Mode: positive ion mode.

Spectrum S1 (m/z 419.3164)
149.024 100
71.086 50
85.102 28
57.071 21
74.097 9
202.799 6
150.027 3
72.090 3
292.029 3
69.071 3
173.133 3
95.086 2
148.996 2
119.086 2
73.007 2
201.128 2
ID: By mass alone: 85.102 C6H13+, 74.097 C4H12N+, 71.086 C5H11+, 57.071 C4H9+. No formula scored well. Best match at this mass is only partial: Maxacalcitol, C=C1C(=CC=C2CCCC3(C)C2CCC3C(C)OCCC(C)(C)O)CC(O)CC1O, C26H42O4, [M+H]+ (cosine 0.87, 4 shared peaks). It comes off at 61.7 min.

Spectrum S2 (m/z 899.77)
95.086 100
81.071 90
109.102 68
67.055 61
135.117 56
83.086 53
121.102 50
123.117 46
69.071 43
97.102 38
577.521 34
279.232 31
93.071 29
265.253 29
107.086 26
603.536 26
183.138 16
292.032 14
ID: By mass alone: 123.117 C9H15+, 121.102 C9H13+, 109.102 C8H13+, 107.086 C8H11+, 97.102 C7H13+, 95.086 C7H11+, 93.071 C7H9+, 83.086 C6H11+, 81.071 C6H9+, 69.071 C5H9+, 67.055 C5H7+. No formula scored well. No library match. It comes off at 61.8 min.

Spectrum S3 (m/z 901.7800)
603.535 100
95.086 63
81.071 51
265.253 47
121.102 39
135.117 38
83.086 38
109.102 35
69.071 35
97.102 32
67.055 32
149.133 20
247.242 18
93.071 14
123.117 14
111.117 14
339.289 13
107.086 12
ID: By mass alone: 149.133 C11H17+, 123.117 C9H15+, 121.102 C9H13+, 111.117 C8H15+, 109.102 C8H13+, 107.086 C8H11+, 97.102 C7H13+, 95.086 C7H11+, 93.071 C7H9+, 83.086 C6H11+, 81.071 C6H9+, 69.071 C5H9+, 67.055 C5H7+. No formula scored well. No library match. It comes off at 61.8 min.

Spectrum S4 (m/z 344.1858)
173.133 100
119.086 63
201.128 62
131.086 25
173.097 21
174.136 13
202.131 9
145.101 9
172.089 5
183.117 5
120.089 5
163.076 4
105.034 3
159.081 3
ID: By mass alone: 145.101 C11H13+, 131.086 C10H11+, 119.086 C9H11+. No formula scored well. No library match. It comes off at 61.7 min.

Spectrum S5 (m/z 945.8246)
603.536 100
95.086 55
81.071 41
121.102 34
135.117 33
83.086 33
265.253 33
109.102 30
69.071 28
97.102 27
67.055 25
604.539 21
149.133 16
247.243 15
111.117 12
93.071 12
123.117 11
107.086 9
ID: By mass alone: 149.133 C11H17+, 123.117 C9H15+, 121.102 C9H13+, 111.117 C8H15+, 109.102 C8H13+, 107.086 C8H11+, 97.102 C7H13+, 95.086 C7H11+, 93.071 C7H9+, 83.086 C6H11+, 81.071 C6H9+, 69.071 C5H9+, 67.055 C5H7+. No formula scored well. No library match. It comes off at 62.0 min.

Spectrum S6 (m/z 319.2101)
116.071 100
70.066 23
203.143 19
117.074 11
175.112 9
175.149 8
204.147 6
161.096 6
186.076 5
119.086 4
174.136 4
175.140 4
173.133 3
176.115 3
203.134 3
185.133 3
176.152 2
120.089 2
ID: By mass alone: 116.071 C5H10NO2+, 70.066 C4H8N+. Often a marker: 70.066 (proline immonium); isomers are possible. No formula scored well. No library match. It comes off at 61.8 min.

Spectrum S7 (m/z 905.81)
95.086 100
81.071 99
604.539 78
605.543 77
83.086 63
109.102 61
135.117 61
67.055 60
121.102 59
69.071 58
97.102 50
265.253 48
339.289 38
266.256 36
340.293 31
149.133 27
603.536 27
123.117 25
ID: By mass alone: 149.133 C11H17+, 123.117 C9H15+, 121.102 C9H13+, 109.102 C8H13+, 97.102 C7H13+, 95.086 C7H11+, 83.086 C6H11+, 81.071 C6H9+, 69.071 C5H9+, 67.055 C5H7+. No formula scored well. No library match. It comes off at 61.9 min.

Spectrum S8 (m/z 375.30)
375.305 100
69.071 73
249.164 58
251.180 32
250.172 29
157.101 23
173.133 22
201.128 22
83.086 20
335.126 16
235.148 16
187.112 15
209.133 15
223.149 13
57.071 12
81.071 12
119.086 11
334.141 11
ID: By mass alone: 157.101 C12H13+, 119.086 C9H11+, 83.086 C6H11+, 81.071 C6H9+, 69.071 C5H9+, 57.071 C4H9+. No formula scored well. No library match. It comes off at 62.1 min.

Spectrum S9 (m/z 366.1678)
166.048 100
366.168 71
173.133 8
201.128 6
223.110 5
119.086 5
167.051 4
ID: No formula scored well. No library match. It comes off at 61.6 min.

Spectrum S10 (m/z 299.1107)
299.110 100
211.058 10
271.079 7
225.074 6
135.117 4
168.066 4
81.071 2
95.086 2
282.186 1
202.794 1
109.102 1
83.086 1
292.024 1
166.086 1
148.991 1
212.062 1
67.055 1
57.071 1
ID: By mass alone: 109.102 C8H13+, 95.086 C7H11+, 83.086 C6H11+, 81.071 C6H9+, 67.055 C5H7+, 57.071 C4H9+. No formula scored well. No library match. It comes off at 61.8 min.

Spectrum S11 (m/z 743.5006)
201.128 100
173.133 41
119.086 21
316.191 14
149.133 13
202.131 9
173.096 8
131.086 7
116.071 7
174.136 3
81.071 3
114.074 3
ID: By mass alone: 149.133 C11H17+, 131.086 C10H11+, 119.086 C9H11+, 116.071 C5H10NO2+. No formula scored well. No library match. It comes off at 61.8 min.

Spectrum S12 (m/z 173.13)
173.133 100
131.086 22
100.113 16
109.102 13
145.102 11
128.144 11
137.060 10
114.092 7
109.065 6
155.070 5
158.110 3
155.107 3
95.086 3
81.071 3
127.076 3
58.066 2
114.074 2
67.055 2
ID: By mass alone: 127.076 C7H11O2+, 114.092 C6H12NO+, 109.102 C8H13+, 100.113 C6H14N+, 95.086 C7H11+, 81.071 C6H9+, 67.055 C5H7+, 58.066 C3H8N+. No formula scored well. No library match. It comes off at 62.1 min.

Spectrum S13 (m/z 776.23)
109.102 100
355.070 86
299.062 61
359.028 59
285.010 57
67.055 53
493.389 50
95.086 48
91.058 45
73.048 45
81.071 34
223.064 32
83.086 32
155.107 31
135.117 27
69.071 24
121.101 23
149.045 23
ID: By mass alone: 149.045 C5H9O5+, 121.101 C9H13+, 109.102 C8H13+, 95.086 C7H11+, 83.086 C6H11+, 81.071 C6H9+, 69.071 C5H9+, 67.055 C5H7+. No formula scored well. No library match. It comes off at 62.1 min.

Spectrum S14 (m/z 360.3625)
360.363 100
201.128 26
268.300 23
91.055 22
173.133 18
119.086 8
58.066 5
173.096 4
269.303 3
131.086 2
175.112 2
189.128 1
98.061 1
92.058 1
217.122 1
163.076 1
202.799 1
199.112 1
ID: By mass alone: 131.086 C10H11+, 119.086 C9H11+, 98.061 C5H8NO+, 91.055 C7H7+, 58.066 C3H8N+. Often a marker: 91.055 (benzyl or tropylium); isomers are possible. No formula scored well. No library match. It comes off at 62.0 min.

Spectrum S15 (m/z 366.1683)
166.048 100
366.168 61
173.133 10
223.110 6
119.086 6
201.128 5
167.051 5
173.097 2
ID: By mass alone: 119.086 C9H11+. No formula scored well. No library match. It comes off at 62.0 min.

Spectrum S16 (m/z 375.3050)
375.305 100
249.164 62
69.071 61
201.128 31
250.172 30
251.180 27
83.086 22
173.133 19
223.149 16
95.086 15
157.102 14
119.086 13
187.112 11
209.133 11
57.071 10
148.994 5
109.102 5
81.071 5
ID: By mass alone: 157.102 C12H13+, 119.086 C9H11+, 109.102 C8H13+, 95.086 C7H11+, 83.086 C6H11+, 81.071 C6H9+, 69.071 C5H9+, 57.071 C4H9+. No formula scored well. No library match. It comes off at 61.7 min.

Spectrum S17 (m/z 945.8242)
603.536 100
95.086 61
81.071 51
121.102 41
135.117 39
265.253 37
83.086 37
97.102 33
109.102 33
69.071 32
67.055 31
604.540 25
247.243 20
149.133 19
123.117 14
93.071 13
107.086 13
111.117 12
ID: By mass alone: 149.133 C11H17+, 123.117 C9H15+, 121.102 C9H13+, 111.117 C8H15+, 109.102 C8H13+, 107.086 C8H11+, 97.102 C7H13+, 95.086 C7H11+, 93.071 C7H9+, 83.086 C6H11+, 81.071 C6H9+, 69.071 C5H9+, 67.055 C5H7+. No formula scored well. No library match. It comes off at 61.7 min.

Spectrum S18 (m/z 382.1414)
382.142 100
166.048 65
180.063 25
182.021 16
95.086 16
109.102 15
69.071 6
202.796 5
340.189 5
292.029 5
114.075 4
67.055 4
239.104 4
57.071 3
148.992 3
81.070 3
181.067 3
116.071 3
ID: By mass alone: 109.102 C8H13+, 95.086 C7H11+, 81.070 C6H9+, 69.071 C5H9+, 67.055 C5H7+, 57.071 C4H9+. No formula scored well. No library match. It comes off at 61.9 min.

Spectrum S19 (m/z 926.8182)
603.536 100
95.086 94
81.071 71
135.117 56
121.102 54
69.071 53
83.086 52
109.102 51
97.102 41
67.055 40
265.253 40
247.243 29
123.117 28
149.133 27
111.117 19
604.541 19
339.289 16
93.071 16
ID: By mass alone: 149.133 C11H17+, 123.117 C9H15+, 121.102 C9H13+, 111.117 C8H15+, 109.102 C8H13+, 97.102 C7H13+, 95.086 C7H11+, 93.071 C7H9+, 83.086 C6H11+, 81.071 C6H9+, 69.071 C5H9+, 67.055 C5H7+. No formula scored well. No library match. It comes off at 61.9 min.

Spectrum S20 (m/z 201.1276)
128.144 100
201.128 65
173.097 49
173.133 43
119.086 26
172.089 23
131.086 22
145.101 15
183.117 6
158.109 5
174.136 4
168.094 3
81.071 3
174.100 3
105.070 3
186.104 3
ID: By mass alone: 145.101 C11H13+, 131.086 C10H11+, 128.144 C8H18N+, 119.086 C9H11+. No formula scored well. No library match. It comes off at 61.7 min.

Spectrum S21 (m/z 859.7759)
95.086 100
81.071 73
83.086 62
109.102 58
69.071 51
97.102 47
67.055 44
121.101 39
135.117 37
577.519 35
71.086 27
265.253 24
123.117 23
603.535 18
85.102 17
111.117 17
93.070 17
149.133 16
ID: By mass alone: 149.133 C11H17+, 123.117 C9H15+, 121.101 C9H13+, 111.117 C8H15+, 109.102 C8H13+, 97.102 C7H13+, 95.086 C7H11+, 93.070 C7H9+, 85.102 C6H13+, 83.086 C6H11+, 81.071 C6H9+, 71.086 C5H11+, 69.071 C5H9+, 67.055 C5H7+. No formula scored well. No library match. It comes off at 62.1 min.

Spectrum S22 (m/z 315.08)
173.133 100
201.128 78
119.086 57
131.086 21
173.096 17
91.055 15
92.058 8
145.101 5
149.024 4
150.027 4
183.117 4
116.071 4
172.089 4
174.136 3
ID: By mass alone: 145.101 C11H13+, 131.086 C10H11+, 119.086 C9H11+, 91.055 C7H7+. No formula scored well. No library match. It comes off at 61.8 min.

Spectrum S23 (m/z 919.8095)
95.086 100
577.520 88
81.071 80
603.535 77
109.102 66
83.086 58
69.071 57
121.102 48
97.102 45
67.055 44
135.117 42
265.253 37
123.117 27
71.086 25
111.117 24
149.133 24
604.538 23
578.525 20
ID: By mass alone: 149.133 C11H17+, 123.117 C9H15+, 121.102 C9H13+, 111.117 C8H15+, 109.102 C8H13+, 97.102 C7H13+, 95.086 C7H11+, 83.086 C6H11+, 81.071 C6H9+, 71.086 C5H11+, 69.071 C5H9+, 67.055 C5H7+. No formula scored well. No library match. It comes off at 61.9 min.

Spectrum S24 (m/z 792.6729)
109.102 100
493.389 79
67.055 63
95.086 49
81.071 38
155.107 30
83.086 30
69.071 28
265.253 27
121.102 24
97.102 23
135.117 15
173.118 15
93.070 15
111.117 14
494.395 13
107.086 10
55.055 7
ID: By mass alone: 121.102 C9H13+, 111.117 C8H15+, 109.102 C8H13+, 107.086 C8H11+, 97.102 C7H13+, 95.086 C7H11+, 93.070 C7H9+, 83.086 C6H11+, 81.071 C6H9+, 69.071 C5H9+, 67.055 C5H7+, 55.055 C4H7+. No formula scored well. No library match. It comes off at 61.9 min.

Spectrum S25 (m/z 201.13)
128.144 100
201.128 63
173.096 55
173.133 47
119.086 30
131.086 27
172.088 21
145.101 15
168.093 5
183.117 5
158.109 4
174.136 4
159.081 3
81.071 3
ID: By mass alone: 128.144 C8H18N+. No formula scored well. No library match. It comes off at 62.1 min.

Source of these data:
Source: Aspergillus aculeatus
Mass spectrometer: Q Exactive
Study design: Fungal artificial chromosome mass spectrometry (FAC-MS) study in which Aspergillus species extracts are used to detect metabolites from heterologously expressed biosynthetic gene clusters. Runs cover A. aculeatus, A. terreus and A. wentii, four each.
Data set: FAC-MS A terreus
